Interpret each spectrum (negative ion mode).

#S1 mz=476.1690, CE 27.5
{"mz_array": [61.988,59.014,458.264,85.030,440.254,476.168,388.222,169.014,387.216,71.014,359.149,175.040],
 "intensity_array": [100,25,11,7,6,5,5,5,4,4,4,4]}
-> Low-mass fragments fit 85.030 C4H5O2-, 59.014 C2H3O2-.

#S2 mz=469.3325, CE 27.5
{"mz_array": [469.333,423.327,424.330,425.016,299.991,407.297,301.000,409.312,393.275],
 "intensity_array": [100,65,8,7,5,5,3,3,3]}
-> Candidate ion formulas, none certain: C30H45O4- 0.61. Losses from the precursor: CH2O2 to 423.327.

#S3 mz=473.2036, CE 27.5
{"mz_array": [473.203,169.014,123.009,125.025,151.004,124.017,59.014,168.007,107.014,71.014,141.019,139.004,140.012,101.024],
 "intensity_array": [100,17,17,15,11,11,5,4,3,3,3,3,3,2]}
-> Candidate ion formulas, none certain: C22H33O11- 0.79. Top candidate: [M-H]- of C22H34O11. Low-mass fragments fit 125.025 C6H5O3-, 71.014 C3H3O2-, 59.014 C2H3O2-.

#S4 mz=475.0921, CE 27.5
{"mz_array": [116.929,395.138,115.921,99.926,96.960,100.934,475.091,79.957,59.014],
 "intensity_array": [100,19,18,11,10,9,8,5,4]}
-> Reads as inorganic or metal-containing ion. Estimated probability 0.80.

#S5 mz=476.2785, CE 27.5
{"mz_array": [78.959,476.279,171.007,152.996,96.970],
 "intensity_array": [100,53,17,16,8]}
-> Likely GP-NAE 18:2, CCCCCC=CCC=CCCCCCCCC(=O)NCCOP(=O)(O)OCC(O)CO or a close isomer (C23H44NO7P, [M-H]-). Likely class: Glycerophospholipids. Estimated probability 0.78.
Structure candidates for C23H44NO7P [M-H]-, most likely first: GP-NAE 18:2, CCCCCC=CCC=CCCCCCCCC(=O)NCCOP(=O)(O)OCC(O)CO (0.78); other (0.22)

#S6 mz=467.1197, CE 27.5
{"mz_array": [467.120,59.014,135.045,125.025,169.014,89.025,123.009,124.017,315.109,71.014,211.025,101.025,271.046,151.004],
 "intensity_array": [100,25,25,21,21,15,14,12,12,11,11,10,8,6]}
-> Likely O=C(OCC1OC(OCCc2ccc(O)c(O)c2)C(O)C(O)C1O)c1cc(O)c(O)c(O)c1 or a close isomer (C21H24O12, [M-H]-). Estimated probability 0.71.
Structure candidates for C21H24O12 [M-H]-, most likely first: O=C(OCC1OC(OCCc2ccc(O)c(O)c2)C(O)C(O)C1O)c1cc(O)c(O)c(O)c1 (0.71); O=C1C=C2CCC(OC3OC(COC(=O)c4cc(O)c(O)c(O)c4)C(O)C(O)C3O)CC2O1 (0.05); other (0.24)

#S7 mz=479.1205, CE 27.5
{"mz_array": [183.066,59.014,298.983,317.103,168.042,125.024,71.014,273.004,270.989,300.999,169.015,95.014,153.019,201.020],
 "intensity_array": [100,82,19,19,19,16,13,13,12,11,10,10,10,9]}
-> Candidate ion formulas, none certain: C23H19N4O8- 0.19. Low-mass fragments fit 125.024 C6H5O3-, 71.014 C3H3O2-, 59.014 C2H3O2-.

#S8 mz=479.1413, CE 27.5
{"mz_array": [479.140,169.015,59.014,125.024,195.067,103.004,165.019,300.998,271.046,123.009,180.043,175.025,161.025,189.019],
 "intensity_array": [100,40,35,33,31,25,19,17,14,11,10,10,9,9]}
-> Ion formula probably C19H27O14-. Estimated probability 0.65.

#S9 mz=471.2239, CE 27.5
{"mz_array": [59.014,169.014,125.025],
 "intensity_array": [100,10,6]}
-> Candidate ion formulas, none certain: C23H35O10- 0.88. Top candidate: [M-H]- of C23H36O10. Low-mass fragments fit 125.025 C6H5O3-, 59.014 C2H3O2-.

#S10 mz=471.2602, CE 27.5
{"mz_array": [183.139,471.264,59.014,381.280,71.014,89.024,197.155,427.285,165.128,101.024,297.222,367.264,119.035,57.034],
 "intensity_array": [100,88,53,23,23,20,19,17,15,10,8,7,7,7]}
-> Candidate ion formulas, none certain: C24H39O9- 0.80. Low-mass fragments fit 89.024 C3H5O3-, 71.014 C3H3O2-, 59.014 C2H3O2-.

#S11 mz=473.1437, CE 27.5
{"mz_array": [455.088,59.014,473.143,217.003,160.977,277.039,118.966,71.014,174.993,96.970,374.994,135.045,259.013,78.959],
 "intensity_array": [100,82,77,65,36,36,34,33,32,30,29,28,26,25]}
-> Low-mass fragments fit 71.014 C3H3O2-, 59.014 C2H3O2-.

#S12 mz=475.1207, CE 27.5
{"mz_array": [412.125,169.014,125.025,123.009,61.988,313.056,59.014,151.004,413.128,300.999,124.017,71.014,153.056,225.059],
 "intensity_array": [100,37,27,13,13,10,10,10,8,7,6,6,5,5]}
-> Low-mass fragments fit 125.025 C6H5O3-, 71.014 C3H3O2-, 59.014 C2H3O2-.

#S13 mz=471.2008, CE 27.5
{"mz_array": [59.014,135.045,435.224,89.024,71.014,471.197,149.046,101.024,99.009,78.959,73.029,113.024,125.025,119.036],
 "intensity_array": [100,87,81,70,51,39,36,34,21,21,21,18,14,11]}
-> C20H36ClO10-; most likely C20H36O10 as [M+Cl]-. No structure assigned. Likely class: Fatty Acyls. Estimated probability 0.88.

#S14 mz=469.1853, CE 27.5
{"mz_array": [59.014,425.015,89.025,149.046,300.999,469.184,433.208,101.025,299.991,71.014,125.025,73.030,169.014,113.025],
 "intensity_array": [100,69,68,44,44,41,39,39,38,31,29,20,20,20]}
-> Losses from the precursor: HCl to 433.208. Low-mass fragments fit 101.025 C4H5O3-, 89.025 C3H5O3-, 59.014 C2H3O2-.

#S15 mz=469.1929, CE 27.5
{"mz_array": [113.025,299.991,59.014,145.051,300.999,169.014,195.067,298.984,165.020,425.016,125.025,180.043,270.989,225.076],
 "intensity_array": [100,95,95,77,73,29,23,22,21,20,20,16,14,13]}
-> Ion formula probably C19H33O13-. Estimated probability 0.84.

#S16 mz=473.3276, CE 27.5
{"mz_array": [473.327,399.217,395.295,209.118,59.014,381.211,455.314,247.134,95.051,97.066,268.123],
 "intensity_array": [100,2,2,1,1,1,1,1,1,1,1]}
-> Composition C29H45O5-; not identified further.

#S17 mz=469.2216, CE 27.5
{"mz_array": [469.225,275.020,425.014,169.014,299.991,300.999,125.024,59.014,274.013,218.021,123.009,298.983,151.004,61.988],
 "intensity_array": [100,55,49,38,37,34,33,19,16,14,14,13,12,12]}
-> Low-mass fragments fit 125.024 C6H5O3-, 59.014 C2H3O2-.

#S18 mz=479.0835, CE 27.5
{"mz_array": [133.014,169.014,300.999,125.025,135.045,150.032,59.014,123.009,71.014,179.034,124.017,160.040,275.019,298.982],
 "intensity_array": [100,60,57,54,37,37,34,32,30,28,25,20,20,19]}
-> C21H19O13-; most likely C21H20O13 as [M-H]-. No structure assigned. Estimated probability 0.83.
Structure candidates for C21H20O13 [M-H]-, most likely first: 4-o-Galloylbergenin, COc1c(O)cc2c(c1O)C1OC(CO)C(O)C(OC(=O)c3cc(O)c(O)c(O)c3)C1OC2=O (0.20); other (0.80)

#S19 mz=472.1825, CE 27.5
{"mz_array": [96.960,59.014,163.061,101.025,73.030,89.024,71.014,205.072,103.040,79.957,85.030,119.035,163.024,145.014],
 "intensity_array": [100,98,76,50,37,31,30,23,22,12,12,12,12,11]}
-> C21H30NO11-; most likely C21H31NO11 as [M-H]-. No structure assigned. Estimated probability 0.88.

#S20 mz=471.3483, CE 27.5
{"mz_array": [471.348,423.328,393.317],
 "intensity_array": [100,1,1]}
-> Composition C30H47O4-; not identified further. Likely class: Prenol lipids. Estimated probability 1.00.

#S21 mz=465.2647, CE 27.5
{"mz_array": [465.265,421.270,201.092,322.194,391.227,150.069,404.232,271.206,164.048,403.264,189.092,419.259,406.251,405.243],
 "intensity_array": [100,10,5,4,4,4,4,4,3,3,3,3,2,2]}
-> Ion formula probably C29H37O5-. Estimated probability 0.89.

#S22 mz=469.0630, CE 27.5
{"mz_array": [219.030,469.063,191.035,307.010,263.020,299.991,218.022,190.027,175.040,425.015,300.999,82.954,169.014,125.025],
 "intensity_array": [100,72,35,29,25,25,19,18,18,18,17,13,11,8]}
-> Ion formula probably C19H17O14-. Estimated probability 0.88.

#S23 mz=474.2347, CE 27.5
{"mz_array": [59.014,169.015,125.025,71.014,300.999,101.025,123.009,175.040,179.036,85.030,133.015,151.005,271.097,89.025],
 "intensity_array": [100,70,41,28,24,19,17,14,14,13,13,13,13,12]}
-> Ion formula probably C22H36NO10-. Estimated probability 0.73.

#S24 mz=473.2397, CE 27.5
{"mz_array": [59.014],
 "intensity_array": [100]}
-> Ion formula probably C23H37O10-. Estimated probability 0.51.

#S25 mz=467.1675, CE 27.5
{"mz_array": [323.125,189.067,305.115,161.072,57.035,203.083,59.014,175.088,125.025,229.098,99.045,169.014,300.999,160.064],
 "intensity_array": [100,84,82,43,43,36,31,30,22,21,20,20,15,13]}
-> Ion formula probably C21H27N2O10-. Estimated probability 0.63.

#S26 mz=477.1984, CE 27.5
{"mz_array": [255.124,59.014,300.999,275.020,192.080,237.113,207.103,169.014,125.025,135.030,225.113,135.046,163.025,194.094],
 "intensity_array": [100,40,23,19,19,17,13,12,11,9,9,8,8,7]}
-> Low-mass fragments fit 125.025 C6H5O3-, 59.014 C2H3O2-.

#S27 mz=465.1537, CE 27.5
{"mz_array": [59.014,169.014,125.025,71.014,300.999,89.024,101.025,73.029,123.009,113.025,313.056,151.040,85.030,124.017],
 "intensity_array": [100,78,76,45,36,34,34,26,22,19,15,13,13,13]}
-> Candidate ion formulas, none certain: C26H25O8- 0.29. Low-mass fragments fit 125.025 C6H5O3-, 71.014 C3H3O2-, 59.014 C2H3O2-.

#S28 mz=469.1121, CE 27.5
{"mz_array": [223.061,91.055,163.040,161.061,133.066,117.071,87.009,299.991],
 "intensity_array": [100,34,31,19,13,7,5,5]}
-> Low-mass fragments fit 117.071 C9H9-, 91.055 C7H7-.

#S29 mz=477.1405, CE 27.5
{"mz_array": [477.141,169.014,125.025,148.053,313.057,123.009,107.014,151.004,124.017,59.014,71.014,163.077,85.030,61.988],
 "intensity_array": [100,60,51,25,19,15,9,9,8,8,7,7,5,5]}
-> [M-H]- of C23H26O11; a weak lead is C=CCc1ccc(OC2OC(COC(=O)c3cc(O)c(O)c(O)c3)C(O)C(O)C2O)c(OC)c1 or something close to it. Likely class: Organooxygen compounds. Estimated probability 0.51.
Structure candidates for C23H26O11 [M-H]-, most likely first: C=CCc1ccc(OC2OC(COC(=O)c3cc(O)c(O)c(O)c3)C(O)C(O)C2O)c(OC)c1 (0.40); other (0.60)

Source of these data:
Study organism: Stachyurus yunnanensis
Mass spectrometer: Q Exactive
Title: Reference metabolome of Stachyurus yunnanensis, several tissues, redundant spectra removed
